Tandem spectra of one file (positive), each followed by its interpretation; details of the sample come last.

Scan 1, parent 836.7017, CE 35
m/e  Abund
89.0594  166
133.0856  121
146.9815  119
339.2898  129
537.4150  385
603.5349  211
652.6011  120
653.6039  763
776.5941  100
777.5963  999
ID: By mass alone: 89.0594 C4H9O2+. No confident formula. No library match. The spectrum may be mixed. Eluted at 540 s.

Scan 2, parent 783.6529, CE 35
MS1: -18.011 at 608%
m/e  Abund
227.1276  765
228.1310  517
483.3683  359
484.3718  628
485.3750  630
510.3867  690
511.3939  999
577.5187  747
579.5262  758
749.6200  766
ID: Ion formula C46H88NO8+; adduct and structure open. What was isolated is the M+1 isotope of that ion. Eluted at 541 s.

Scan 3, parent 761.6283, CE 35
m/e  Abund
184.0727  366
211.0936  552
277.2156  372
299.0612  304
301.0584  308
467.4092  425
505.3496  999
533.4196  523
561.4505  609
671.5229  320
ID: No confident formula. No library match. The spectrum may be mixed. Eluted at 541 s.

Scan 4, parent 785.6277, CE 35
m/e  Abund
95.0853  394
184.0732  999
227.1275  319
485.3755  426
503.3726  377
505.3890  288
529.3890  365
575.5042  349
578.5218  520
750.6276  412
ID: By mass alone: 95.0853 C7H11+. No confident formula. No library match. The spectrum may be mixed. Eluted at 541 s.

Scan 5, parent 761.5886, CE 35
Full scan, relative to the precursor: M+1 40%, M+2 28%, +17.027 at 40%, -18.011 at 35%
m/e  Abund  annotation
211.0937  32  C9H16NaO4+
277.2159  21  C18H29O2+
467.4101  17  C29H55O4+
505.3500  55  C28H50NaO6+
505.3895  17  C31H53O5+
533.4197  30  C33H57O5+
551.5017  18
561.4510  37  C35H61O5+
573.4836  17  C35H66NaO4+
761.5895  999  C44H82NaO8+ precursor
ID: Best ion formula, uncertain: C44H82NaO8+. Eluted at 541 s.

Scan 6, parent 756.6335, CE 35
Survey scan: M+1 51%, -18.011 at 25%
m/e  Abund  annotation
95.0854  63  C7H11+
97.1011  107  C7H13+
125.0961  135  C8H13O+
189.1122  117  C9H17O4+
227.1278  585  C12H19O4+
313.2736  84  C19H37O3+
483.3680  999  C28H51O6+
551.5029  463  C35H67O4+
577.5181  54  C37H69O4+
721.5968  273  C44H81O7+
ID: Best ion formula, uncertain: C44H86NO8+. Eluted at 541 s.

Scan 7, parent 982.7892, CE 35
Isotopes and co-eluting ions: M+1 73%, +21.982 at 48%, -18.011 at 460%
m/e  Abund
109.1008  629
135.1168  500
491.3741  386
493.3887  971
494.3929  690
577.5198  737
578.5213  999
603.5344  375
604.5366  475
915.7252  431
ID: By mass alone: 135.1168 C10H15+, 109.1008 C8H13+. No confident formula. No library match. Eluted at 542 s.

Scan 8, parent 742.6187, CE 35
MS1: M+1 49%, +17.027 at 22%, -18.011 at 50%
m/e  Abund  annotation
89.0595  257
95.0853  170  C7H11+
133.0856  176
313.2739  640  C19H37O3+
369.3528  140
470.3565  187
471.3676  999  C27H51O6+
551.5040  819  C35H67O4+
709.5909  219
727.5590  132
ID: Ion C43H84NO8+, likely [M+NH4]+ of C43H80O8; structure open. Eluted at 542 s.

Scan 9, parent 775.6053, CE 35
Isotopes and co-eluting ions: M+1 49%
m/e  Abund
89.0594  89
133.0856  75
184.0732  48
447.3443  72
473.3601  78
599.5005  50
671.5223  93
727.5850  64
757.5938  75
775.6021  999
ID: Precursor loses H2O to 757.5938. By mass alone: 89.0594 C4H9O2+. No confident formula. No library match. Eluted at 542 s.

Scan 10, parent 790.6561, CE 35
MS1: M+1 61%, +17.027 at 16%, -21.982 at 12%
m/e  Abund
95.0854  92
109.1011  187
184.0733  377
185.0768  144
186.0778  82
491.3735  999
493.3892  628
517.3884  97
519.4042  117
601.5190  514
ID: By mass alone: 109.1011 C8H13+, 95.0854 C7H11+. No confident formula. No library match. Eluted at 542 s.

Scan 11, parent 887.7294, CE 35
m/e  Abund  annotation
95.0853  312  C7H11+
133.0857  999
177.1120  598
275.2001  417  C18H27O2+
575.5048  264
577.5176  888  C37H69O4+
587.4680  307  C37H63O5+
605.4728  381
613.4810  258  C39H65O5+
631.4922  435  C39H67O6+
ID: Best ion formula, uncertain: C55H99O8+. This ion alone may not settle the call. The spectrum may be mixed. Eluted at 542 s.

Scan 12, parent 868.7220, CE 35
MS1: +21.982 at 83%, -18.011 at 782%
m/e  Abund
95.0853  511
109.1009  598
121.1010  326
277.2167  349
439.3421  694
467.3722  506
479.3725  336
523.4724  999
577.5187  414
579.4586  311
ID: By mass alone: 121.1010 C9H13+, 109.1009 C8H13+, 95.0853 C7H11+. No confident formula. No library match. Eluted at 543 s.

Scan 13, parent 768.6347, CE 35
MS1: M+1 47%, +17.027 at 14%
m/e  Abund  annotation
95.0854  95  C7H11+
111.0803  68  C7H11O+
157.0858  149  C8H13O3+
175.0965  165  C8H15O4+
213.1121  782  C11H17O4+
469.3527  486  C27H49O6+
477.3578  332
495.3683  999  C29H51O6+
577.5186  544  C37H69O4+
733.5974  567  C45H81O7+
ID: Best ion formula, uncertain: C45H86NO8+. Eluted at 543 s.

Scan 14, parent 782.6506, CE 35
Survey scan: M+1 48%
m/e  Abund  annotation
95.0854  83  C7H11+
97.1011  179  C7H13+
125.0960  218  C8H13O+
189.1121  226  C9H17O4+
227.1278  999  C12H19O4+
483.3684  934  C28H51O6+
491.3736  268
509.3839  935  C30H53O6+
577.5190  708  C37H69O4+
747.6135  472  C46H83O7+
ID: Best ion formula, uncertain: C46H88NO8+. Eluted at 543 s.

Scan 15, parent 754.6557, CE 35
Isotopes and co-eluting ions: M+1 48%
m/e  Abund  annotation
95.0853  84  C7H11+
97.1009  81  C7H13+
109.1009  53  C8H13+
125.0958  74  C8H13O+
313.2735  424  C19H37O3+
339.2896  391  C21H39O3+
455.3736  519  C27H51O5+
481.3889  510  C29H53O5+
577.5188  999  C37H69O4+
719.6183  313  C45H83O6+
ID: Best ion formula, uncertain: C45H88NO7+. Eluted at 543 s.

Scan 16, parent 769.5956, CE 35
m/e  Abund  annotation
133.0856  295
213.1118  844  C11H17O4+
214.1153  324
470.3560  438
478.3614  319
495.3684  536  C29H51O6+
496.3716  999
578.5220  713
734.6008  716
769.5950  377  C46H82NaO7+ precursor
ID: Best ion formula, uncertain: C46H82NaO7+. The spectrum may be mixed. Eluted at 544 s.

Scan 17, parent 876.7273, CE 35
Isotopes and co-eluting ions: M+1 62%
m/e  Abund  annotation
95.0852  191  C7H11+
277.2158  267  C18H29O2+
465.3571  244  C28H49O5+
505.3884  263  C31H53O5+
547.4716  999  C35H63O4+
549.4865  228  C35H65O4+
559.4351  177  C35H59O5+
587.4663  695  C37H63O5+
603.4608  180  C37H63O6+
605.4725  173
ID: Best ion formula, uncertain: C53H98NO8+. Eluted at 544 s.

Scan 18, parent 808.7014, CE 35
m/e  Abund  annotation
95.0854  51  C7H11+
97.1011  104  C7H13+
125.0960  127  C8H13O+
189.1121  124  C9H17O4+
227.1277  525  C12H19O4+
339.2896  56  C21H39O3+
491.3732  168
509.3834  999  C30H53O6+
603.5344  398  C39H71O4+
773.6277  260
ID: Best ion formula, uncertain: C49H94NO7+. The spectrum may be mixed. Eluted at 544 s.

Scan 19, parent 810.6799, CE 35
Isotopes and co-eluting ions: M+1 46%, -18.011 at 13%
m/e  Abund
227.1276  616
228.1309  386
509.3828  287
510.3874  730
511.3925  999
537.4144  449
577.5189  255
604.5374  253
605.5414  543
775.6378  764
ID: Best ion formula, uncertain: C48H92NO8+. Eluted at 545 s.

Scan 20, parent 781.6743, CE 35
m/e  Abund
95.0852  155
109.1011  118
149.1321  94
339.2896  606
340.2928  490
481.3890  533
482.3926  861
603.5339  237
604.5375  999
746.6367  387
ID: Best ion formula, uncertain: C47H90NO7+. What was isolated is the M+1 isotope of that ion. Eluted at 545 s.

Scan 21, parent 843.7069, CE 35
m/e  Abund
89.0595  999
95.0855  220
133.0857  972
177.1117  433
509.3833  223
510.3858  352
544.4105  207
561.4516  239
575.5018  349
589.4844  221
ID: By mass alone: 95.0855 C7H11+, 89.0595 C4H9O2+. No confident formula. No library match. The spectrum may be mixed. Eluted at 546 s.

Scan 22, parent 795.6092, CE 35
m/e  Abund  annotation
95.0853  123  C7H11+
175.0963  150  C8H15O4+
213.1120  639  C11H17O4+
214.1155  162
478.3612  155
495.3683  636  C29H51O6+
496.3718  999
604.5379  417
760.6161  781
795.6104  269  C48H84NaO7+ precursor
ID: Best ion formula, uncertain: C48H84NaO7+. The spectrum may be mixed. Eluted at 546 s.

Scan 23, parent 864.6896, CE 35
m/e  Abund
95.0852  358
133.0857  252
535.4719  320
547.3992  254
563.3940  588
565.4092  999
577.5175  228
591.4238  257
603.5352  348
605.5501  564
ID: By mass alone: 95.0852 C7H11+. No confident formula. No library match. The spectrum may be mixed. Eluted at 546 s.

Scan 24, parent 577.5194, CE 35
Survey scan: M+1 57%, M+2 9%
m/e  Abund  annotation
81.0696  90  C6H9+
83.0853  67  C6H11+
85.1009  52  C6H13+
89.0594  139
95.0853  102  C7H11+
97.1011  57  C7H13+
109.1007  42  C8H13+
133.0856  99
177.1119  49
577.5185  999  C37H69O4+ precursor
ID: Ion C37H69O4+, likely [M+H-H2O]+ of C37H70O5; structure open. Likely class: Glycerolipids. Eluted at 547 s.

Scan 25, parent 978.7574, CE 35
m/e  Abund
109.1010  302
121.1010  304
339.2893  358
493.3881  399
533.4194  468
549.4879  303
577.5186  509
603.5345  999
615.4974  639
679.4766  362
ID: By mass alone: 121.1010 C9H13+, 109.1010 C8H13+. No confident formula. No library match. The spectrum may be mixed. Eluted at 547 s.

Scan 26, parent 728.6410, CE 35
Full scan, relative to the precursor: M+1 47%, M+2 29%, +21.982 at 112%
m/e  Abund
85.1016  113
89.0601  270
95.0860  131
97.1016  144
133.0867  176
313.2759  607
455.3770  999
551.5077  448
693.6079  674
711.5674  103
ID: Ion formula C43H86NO7+; adduct and structure open. Eluted at 547 s.

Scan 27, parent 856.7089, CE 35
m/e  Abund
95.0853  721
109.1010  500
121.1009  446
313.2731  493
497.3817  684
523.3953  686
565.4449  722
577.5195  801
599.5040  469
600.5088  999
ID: By mass alone: 121.1009 C9H13+, 109.1010 C8H13+, 95.0853 C7H11+. No confident formula. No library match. Eluted at 548 s.

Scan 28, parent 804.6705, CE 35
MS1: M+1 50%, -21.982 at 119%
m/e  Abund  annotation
95.0853  367  C7H11+
261.2211  705  C18H29O+
489.3941  268  C31H53O4+
493.4257  999  C31H57O4+
507.3684  454  C30H51O6+
517.4255  477  C33H57O4+
571.4723  408  C37H63O4+
573.4874  281  C37H65O4+
575.5034  262  C37H67O4+
771.6467  562
ID: Best ion formula, uncertain: C49H90NO7+. Eluted at 548 s.

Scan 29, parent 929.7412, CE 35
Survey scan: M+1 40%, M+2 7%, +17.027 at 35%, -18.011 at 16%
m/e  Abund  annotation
95.0852  7  C7H11+
109.1009  6  C8H13+
353.2298  91  C18H34NaO5+
577.5176  9
612.4717  8
616.4995  6
647.4852  87
673.5010  89  C39H70NaO7+
929.7399  999  C55H102NaO9+ precursor
ID: Best ion formula, uncertain: C55H102NaO9+. Eluted at 549 s.

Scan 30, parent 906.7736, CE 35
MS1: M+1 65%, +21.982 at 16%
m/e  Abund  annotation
95.0852  202  C7H11+
279.2315  216  C18H31O2+
573.4872  297  C37H65O4+
575.5029  777  C37H67O4+
589.4812  470  C37H65O5+
591.4974  936  C37H67O5+
601.5184  178  C39H69O4+
615.4979  999
617.5118  237  C39H69O5+
853.7271  420  C55H97O6+
ID: Best ion formula, uncertain: C55H104NO8+. Likely class: Glycerolipids. Eluted at 549 s.

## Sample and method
Source: Homo sapiens
Instrument: Obitrap ID-X Tribrid
Material: tibial bone
Decomposition stage: Fresh
Time: 2-10 days (fresh, pre-placement)
Clinical group: deceased body donor
Method: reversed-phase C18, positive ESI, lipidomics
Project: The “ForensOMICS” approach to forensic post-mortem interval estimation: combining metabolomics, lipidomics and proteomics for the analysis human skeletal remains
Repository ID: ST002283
